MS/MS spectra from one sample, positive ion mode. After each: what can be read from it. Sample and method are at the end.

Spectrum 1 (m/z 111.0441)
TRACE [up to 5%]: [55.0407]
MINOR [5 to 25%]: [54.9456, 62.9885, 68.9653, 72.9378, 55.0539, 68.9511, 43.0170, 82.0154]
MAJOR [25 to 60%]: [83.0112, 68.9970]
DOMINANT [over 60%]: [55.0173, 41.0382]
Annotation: Ion C6H7O2+, likely [M+H]+ of C6H6O2; structure open. It comes off at 116 s.
Candidates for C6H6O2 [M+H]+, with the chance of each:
  2-Acetylfuran, CC(=O)c1ccco1 0.09
  hexa-1,5-diene-1,4-dione, C=CC(=O)CC=C=O 0.03
  not listed 0.88
Peak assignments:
  41.0382 C3H5+
  43.0170 C2H3O+
  55.0173 C3H3O+
  55.0539 C4H7+
  68.9970 C3HO2+

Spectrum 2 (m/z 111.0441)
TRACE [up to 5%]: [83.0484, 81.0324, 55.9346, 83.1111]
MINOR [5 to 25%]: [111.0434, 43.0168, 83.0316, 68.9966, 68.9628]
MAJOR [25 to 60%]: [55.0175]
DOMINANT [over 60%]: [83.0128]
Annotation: Tentative composition C6H7O2+. It comes off at 116 s.
Peak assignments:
  43.0168 C2H3O+
  55.0175 C3H3O+
  68.9966 C3HO2+
  81.0324 C5H5O+
  83.0128 C4H3O2+
  83.0484 C5H7O+
  111.0434 C6H7O2+ precursor

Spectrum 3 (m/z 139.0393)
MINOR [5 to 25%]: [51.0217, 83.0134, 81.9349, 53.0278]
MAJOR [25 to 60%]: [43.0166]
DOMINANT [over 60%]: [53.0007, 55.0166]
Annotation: Ion formula C7H7O3+; adduct and structure open. A better scan would help confirm this. It comes off at 118 s.

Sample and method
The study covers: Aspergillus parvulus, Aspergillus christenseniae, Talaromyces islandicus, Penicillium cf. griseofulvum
Acquired on: 6545 Q-TOF LC/MS
Title: Production of fungal quinones - problems and prospects MS data
Repository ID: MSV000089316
